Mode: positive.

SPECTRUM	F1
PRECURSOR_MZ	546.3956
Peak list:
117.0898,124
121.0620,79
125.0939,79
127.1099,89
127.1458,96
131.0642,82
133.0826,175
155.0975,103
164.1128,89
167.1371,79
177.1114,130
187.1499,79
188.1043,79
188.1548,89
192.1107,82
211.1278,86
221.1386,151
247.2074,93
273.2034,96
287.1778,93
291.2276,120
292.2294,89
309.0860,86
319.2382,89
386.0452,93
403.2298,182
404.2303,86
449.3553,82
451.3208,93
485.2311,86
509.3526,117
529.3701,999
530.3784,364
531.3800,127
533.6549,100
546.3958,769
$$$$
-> Losses from the precursor: NH3 to 529.3701. Likely formula C29H52O8 ([M+NH4]+, ion C29H56NO8+). A better scan would help confirm this. Estimated probability 0.79. Observed at 6.5 min.
Chance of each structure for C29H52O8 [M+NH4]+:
  CCCCCCC(C)(C)c1ccc(OCCOCCOCCOCCOCCOCCOCCO)cc1 0.06
  CCCCCCCCCc1ccc(OCCOCCOCCOCCOCCOCCOCCO)cc1 0.04
  none of these 0.90

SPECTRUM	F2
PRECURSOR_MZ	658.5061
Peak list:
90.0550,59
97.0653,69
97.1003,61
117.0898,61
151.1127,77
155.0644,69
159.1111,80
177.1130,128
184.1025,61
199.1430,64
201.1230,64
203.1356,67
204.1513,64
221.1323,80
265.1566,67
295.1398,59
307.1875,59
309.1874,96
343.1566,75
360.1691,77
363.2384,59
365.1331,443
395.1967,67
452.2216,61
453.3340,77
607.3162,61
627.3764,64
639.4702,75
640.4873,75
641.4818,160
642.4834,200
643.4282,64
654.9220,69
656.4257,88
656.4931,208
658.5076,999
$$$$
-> Losses from the precursor: NH3 to 641.4818. Tentative composition C33H72NO11+. A better scan would help confirm this. Observed at 6.5 min.

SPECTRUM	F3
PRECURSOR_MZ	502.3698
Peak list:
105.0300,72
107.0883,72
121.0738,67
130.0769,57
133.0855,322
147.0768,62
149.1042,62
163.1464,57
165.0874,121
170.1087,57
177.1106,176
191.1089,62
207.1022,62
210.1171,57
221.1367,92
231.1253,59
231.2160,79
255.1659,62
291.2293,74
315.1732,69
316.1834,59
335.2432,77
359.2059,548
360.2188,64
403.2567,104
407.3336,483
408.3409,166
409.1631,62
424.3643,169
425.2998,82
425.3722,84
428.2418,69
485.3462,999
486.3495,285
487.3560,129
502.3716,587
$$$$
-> Likely formula C27H48O7 ([M+NH4]+, ion C27H52NO7+). A better scan would help confirm this. Estimated probability 0.84. Observed at 6.5 min.
Chance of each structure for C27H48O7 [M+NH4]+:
  CCCCCCC(C)(C)c1ccc(OCCOCCOCCOCCOCCOCCO)cc1 0.13
  CCCCCCCCCc1ccc(OCCOCCOCCOCCOCCOCCO)cc1 0.03
  none of these 0.84

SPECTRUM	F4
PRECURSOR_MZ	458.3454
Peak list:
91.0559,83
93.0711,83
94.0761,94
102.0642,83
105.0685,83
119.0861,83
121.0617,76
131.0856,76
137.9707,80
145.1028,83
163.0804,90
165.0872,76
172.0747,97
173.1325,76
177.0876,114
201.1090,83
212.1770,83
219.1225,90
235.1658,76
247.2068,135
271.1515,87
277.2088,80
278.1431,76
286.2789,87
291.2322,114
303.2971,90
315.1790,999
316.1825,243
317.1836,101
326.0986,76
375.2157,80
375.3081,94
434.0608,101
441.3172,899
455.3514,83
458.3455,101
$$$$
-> Losses from the precursor: NH3 to 441.3172. Likely formula C25H44O6 ([M+NH4]+, ion C25H48NO6+). Class: Benzene and substituted derivatives. A better scan would help confirm this. Estimated probability 0.90. Observed at 6.5 min.
Chance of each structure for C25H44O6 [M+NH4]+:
  CCCCCCC(C)(C)c1ccc(OCCOCCOCCOCCOCCO)cc1 0.40
  CCCCCCCCCc1ccc(OCCOCCOCCOCCOCCO)cc1 0.05
  CCC(C)CCC(CC)c1ccc(OCCOCCOCCOCCOCCO)cc1 0.03
  CCCCCC(C)(CC)c1ccc(OCCOCCOCCOCCOCCO)cc1 0.03
  none of these 0.49

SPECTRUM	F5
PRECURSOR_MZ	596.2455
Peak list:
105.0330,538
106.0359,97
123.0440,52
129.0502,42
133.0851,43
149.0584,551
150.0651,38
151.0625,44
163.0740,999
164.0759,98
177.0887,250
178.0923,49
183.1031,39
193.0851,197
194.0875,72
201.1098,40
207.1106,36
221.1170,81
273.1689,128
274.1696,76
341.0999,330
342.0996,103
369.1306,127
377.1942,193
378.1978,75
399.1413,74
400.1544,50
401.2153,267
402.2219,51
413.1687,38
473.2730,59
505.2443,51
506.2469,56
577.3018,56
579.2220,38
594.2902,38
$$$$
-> Fragment formulas: 341.0999 C19H17O6+, 193.0851 C11H13O3+, 177.0887 C11H13O2+, 163.0740 C10H11O2+, 149.0584 C9H9O2+, 105.0330 C7H5O+. Tentative composition C32H38NO10+. Estimated probability 0.74. Observed at 6.5 min.

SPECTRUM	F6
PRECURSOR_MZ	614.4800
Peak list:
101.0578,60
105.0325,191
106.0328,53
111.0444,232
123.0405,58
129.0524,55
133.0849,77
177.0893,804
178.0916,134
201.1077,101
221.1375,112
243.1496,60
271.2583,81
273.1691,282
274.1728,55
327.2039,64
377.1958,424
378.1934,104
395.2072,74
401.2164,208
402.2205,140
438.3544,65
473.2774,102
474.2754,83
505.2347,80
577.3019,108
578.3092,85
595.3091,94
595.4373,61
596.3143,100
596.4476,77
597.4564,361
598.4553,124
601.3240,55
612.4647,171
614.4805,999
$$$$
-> Likely formula C31H64O10 ([M+NH4]+, ion C31H68NO10+). Class: Organooxygen compounds. A better scan would help confirm this. Estimated probability 0.85. Observed at 6.5 min.
Chance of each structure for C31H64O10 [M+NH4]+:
  CCCCCCCCCCCCCOCCOCCOCCOCCOCCOCCOCCOCCOCCO 0.29
  CC(C)CCCCCCCCCCOCCOCCOCCOCCOCCOCCOCCOCCOCCO 0.06
  CCCCCCCCCCC(C)COCCOCCOCCOCCOCCOCCOCCOCCOCCO 0.05
  none of these 0.60

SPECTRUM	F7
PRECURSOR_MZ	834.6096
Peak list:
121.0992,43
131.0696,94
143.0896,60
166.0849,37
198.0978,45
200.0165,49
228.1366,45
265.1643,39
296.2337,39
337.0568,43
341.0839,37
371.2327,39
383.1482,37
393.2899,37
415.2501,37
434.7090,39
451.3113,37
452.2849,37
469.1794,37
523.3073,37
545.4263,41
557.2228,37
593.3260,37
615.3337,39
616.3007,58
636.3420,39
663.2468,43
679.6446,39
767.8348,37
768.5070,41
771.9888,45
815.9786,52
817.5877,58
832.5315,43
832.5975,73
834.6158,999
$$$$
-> Tentative composition C41H88NO15+. A better scan would help confirm this. Observed at 6.5 min.

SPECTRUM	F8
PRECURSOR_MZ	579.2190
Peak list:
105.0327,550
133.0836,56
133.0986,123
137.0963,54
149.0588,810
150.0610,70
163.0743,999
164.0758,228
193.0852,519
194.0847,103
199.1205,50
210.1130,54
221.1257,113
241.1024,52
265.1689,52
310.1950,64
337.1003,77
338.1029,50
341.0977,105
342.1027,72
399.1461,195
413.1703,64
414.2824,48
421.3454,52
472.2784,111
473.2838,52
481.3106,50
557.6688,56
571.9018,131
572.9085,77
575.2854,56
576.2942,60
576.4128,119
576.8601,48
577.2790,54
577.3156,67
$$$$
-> Likely formula C32H34O10 ([M+H]+, ion C32H35O10+). Estimated probability 0.71. Observed at 6.5 min.

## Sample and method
Sample origin: Homo sapiens
Mass spectrometer: maXis
Material: skin swab
Title: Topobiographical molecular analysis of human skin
